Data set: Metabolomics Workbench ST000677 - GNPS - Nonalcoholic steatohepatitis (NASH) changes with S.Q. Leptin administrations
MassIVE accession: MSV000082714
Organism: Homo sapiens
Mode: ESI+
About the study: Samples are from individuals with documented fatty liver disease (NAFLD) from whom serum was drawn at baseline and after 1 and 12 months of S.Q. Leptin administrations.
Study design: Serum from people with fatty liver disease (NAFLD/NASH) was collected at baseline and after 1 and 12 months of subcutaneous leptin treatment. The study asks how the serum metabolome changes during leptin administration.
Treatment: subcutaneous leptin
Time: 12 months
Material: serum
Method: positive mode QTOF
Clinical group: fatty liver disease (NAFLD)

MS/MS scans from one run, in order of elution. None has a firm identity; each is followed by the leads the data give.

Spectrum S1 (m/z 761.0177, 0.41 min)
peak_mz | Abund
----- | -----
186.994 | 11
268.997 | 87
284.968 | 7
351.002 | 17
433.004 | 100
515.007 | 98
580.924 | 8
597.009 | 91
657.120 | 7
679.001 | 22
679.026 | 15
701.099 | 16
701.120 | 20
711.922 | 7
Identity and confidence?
Reads as salt cluster ion (C18H27O18Na10+).

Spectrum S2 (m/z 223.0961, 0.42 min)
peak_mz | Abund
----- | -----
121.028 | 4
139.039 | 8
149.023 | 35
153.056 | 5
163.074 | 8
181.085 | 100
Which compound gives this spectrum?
Mass differences fit C2H2O to 181.085. Formula candidates: C12H15O4+, score 0.88. If right, neutral C12H14O4, [M+H]+. Assuming C12H15O4+: fragment formulas: 181.085 C10H13O3+, 149.023 C8H5O3+, 139.039 C7H7O3+, 121.028 C7H5O2+. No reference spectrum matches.

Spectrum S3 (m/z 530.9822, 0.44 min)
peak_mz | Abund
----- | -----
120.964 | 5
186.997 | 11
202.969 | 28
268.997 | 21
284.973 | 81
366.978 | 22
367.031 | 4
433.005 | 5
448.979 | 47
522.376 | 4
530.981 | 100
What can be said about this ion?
Reads as inorganic or metal-containing ion.

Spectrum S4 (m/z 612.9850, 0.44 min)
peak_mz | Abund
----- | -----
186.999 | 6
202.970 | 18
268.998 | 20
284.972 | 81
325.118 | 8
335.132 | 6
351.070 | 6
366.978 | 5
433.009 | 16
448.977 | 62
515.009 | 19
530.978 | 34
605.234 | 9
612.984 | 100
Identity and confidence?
Reads as inorganic or metal-containing ion.

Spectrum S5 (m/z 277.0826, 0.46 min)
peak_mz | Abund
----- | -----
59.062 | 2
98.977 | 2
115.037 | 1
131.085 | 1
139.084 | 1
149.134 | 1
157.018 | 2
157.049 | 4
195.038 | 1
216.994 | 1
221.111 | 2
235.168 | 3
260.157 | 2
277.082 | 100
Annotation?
Fragments with one fitting formula: 131.085 C10H11+. No formula scored well. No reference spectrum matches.

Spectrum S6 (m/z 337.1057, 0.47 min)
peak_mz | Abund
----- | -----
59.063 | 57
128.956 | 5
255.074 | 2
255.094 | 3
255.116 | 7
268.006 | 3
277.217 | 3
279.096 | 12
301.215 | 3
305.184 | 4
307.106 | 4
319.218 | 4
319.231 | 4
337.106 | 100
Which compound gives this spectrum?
Tentative composition C18H18NaO5+. This ion alone may not settle the call.

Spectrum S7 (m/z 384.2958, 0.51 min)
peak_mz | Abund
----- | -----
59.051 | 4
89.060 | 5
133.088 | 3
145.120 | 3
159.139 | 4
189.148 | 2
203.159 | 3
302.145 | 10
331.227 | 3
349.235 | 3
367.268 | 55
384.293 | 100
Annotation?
Mass differences fit NH3 to 367.268. Fragments with one fitting formula: 89.060 C4H9O2+. No formula scored well. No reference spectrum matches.

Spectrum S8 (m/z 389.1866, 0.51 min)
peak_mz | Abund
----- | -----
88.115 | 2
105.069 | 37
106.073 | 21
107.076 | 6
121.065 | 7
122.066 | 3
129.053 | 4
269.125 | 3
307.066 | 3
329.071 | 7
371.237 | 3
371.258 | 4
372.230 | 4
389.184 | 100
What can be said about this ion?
Tentative composition C22H27O6+. The selected precursor is its M+2 isotope peak.

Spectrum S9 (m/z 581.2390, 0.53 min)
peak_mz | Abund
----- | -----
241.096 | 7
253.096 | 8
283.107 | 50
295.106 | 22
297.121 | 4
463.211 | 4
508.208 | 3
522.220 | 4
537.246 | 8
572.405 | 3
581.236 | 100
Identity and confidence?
Tentative composition C33H33N4O6+.
Peaks:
  m/z 241.096 C14H13N2O2+
  m/z 253.096 C15H13N2O2+
  m/z 283.107 C16H15N2O3+
  m/z 295.106 C17H15N2O3+
  m/z 297.121 C17H17N2O3+
  m/z 508.208 C32H30NO5+
  m/z 537.246 C32H33N4O4+
  m/z 581.236 C33H33N4O6+ (precursor)

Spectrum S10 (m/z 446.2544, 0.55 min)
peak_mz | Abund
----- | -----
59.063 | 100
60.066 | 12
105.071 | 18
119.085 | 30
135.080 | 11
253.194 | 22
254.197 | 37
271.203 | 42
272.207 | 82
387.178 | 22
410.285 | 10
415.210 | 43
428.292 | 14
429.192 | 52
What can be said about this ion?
Mass differences fit CH5N to 415.210. Fragments with one fitting formula: 119.085 C9H11+, 105.071 C8H9+. No formula scored well. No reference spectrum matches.

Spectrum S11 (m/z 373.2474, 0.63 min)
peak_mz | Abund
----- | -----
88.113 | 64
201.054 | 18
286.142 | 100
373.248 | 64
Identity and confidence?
Formula candidates: C22H33N2O3+, score 0.75. If right, neutral C22H32N2O3, [M+H]+. Assuming C22H33N2O3+: peaks explained: 286.142 C17H20NO3+, 201.054 C12H9O3+, 88.113 C5H14N+. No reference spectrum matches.

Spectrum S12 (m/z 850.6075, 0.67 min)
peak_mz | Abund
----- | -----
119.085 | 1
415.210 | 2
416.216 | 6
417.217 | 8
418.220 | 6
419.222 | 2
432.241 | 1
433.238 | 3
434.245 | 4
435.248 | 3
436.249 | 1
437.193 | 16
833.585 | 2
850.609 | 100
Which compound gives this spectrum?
Mass differences fit NH3 to 833.585. Fragments with one fitting formula: 119.085 C9H11+. No formula scored well. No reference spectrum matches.

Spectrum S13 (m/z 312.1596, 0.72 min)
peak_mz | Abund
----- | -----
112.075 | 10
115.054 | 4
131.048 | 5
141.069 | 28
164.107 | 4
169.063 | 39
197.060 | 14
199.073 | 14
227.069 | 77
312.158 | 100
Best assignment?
Likely Piperettine, O=C(C=CC=CC=Cc1ccc2c(c1)OCO2)N1CCCCC1 (C19H21NO3, [M+H]+). Likely class: Benzodioxoles.
Peaks:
  m/z 112.075 C6H10NO+ (piece *C(=O)N1CCCCC1)
  m/z 115.054 C9H7+
  m/z 131.048 C9H7O+
  m/z 141.069 C11H9+
  m/z 164.107 C10H14NO+ (piece *C=CC=CC(=O)N1CCCCC1)
  m/z 197.060 C13H9O2+
  m/z 227.069 C14H11O3+ (piece *C(=O)C=CC=CC=Cc1ccc2c(c1)OCO2)
  m/z 312.158 C19H22NO3+ (precursor)
Chance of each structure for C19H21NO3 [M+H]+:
  Piperettine, O=C(C=CC=CC=Cc1ccc2c(c1)OCO2)N1CCCCC1: 0.71
  none of these: 0.29

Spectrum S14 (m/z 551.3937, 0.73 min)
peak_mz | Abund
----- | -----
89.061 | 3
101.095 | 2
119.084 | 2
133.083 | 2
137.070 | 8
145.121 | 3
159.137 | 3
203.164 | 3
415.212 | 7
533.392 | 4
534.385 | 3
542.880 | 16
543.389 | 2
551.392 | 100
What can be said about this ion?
Fragments with one fitting formula: 89.061 C4H9O2+. No formula scored well. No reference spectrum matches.

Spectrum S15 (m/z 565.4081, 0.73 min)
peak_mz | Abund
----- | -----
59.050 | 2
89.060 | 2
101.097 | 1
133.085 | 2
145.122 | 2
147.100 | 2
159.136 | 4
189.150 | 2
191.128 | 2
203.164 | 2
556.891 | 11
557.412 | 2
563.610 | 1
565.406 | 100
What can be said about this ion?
Fragments with one fitting formula: 101.097 C6H13O+, 89.060 C4H9O2+. No formula scored well. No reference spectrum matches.

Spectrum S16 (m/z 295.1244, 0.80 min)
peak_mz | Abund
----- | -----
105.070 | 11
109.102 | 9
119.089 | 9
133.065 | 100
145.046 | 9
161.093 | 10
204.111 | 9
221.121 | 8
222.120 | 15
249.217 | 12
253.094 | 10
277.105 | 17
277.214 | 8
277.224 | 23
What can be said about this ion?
Fragments with one fitting formula: 105.070 C8H9+. No formula scored well. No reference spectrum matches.

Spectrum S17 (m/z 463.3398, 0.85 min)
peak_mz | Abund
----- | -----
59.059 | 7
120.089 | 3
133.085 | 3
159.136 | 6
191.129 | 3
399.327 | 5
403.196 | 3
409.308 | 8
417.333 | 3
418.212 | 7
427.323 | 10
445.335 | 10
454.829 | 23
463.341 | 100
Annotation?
Tentative composition C28H47O5+.

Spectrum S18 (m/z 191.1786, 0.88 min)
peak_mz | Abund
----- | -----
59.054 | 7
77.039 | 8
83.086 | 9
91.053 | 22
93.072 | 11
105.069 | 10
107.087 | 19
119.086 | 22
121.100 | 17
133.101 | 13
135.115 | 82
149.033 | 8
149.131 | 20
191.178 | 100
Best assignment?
The ion is C14H23+. A better scan would help confirm this.
Peaks:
  m/z 77.039 C6H5+
  m/z 83.086 C6H11+
  m/z 105.069 C8H9+
  m/z 121.100 C9H13+
  m/z 133.101 C10H13+
  m/z 135.115 C10H15+
  m/z 149.131 C11H17+
  m/z 191.178 C14H23+ (precursor)

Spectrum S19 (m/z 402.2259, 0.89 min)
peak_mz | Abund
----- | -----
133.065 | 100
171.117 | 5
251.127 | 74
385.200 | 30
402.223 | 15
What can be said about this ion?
Tentative composition C23H32NO5+.
Peaks:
  m/z 133.065 C9H9O+
  m/z 171.117 C13H15+
  m/z 251.127 C14H19O4+
  m/z 385.200 C23H29O5+
  m/z 402.223 C23H32NO5+ (precursor)

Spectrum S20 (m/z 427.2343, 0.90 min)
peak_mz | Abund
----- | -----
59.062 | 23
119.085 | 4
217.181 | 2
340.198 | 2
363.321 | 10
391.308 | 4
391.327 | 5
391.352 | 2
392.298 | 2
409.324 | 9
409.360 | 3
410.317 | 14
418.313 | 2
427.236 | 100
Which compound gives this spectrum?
Fragments with one fitting formula: 119.085 C9H11+. No formula scored well. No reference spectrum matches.

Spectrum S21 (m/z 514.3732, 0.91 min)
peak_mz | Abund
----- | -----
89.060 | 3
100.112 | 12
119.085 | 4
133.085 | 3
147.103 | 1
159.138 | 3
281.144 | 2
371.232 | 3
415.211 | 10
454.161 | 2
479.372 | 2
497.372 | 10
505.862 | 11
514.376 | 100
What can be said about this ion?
Fragments with one fitting formula: 159.138 C9H19O2+, 119.085 C9H11+, 100.112 C6H14N+, 89.060 C4H9O2+. No formula scored well. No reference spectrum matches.

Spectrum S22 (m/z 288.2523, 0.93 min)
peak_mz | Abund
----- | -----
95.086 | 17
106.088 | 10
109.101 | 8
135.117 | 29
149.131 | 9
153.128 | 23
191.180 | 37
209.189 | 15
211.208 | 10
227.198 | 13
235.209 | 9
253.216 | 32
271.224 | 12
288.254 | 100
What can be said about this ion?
The ion is C16H34NO3+.

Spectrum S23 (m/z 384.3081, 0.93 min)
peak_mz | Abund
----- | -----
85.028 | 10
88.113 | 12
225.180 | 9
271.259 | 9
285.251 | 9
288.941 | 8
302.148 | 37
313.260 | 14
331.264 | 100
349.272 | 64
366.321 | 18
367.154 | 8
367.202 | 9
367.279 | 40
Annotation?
Mass differences fit H2O + NH3 to 349.272. Fragments with one fitting formula: 85.028 C4H5O2+. No formula scored well. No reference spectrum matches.

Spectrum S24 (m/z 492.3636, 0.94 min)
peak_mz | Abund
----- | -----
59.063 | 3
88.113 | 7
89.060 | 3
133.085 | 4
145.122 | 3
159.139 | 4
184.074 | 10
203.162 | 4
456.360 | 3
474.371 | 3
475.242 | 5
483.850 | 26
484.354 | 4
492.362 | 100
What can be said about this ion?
Fragments with one fitting formula: 159.139 C9H19O2+, 89.060 C4H9O2+, 88.113 C5H14N+. No formula scored well. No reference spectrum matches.

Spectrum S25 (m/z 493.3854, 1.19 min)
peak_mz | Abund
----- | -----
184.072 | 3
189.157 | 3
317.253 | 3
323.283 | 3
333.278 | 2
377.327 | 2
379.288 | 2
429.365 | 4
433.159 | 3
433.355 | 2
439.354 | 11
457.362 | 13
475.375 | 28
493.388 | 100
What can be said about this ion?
Tentative composition C30H53O5+. A better scan would help confirm this.
Peaks:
  m/z 333.278 C22H37O2+
  m/z 377.327 C21H45O5+
  m/z 439.354 C30H47O2+
  m/z 475.375 C30H51O4+
  m/z 493.388 C30H53O5+ (precursor)

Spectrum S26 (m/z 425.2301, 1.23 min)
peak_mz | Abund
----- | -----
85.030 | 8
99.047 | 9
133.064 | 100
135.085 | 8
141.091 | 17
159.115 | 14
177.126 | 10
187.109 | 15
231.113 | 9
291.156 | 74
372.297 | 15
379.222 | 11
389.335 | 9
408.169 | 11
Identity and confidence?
Fragments with one fitting formula: 141.091 C8H13O2+. No formula scored well. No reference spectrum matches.

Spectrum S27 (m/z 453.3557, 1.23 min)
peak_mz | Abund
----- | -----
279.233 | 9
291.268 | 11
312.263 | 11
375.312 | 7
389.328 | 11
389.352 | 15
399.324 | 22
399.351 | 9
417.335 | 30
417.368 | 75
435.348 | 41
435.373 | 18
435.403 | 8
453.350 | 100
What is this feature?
Tentative composition C27H49O5+.

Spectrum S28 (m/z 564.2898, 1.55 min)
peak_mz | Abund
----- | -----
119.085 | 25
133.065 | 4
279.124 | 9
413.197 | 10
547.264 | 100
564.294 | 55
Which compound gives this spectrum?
Mass differences fit NH3 to 547.264. Fragments with one fitting formula: 119.085 C9H11+. Formula candidates: C28H42N3O9+, score 0.44. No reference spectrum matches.

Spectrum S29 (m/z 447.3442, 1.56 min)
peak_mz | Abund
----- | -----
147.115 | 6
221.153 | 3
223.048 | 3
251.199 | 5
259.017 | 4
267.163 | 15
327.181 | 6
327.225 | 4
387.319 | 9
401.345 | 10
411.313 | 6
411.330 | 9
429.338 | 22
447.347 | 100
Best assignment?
Tentative composition C28H47O4+.
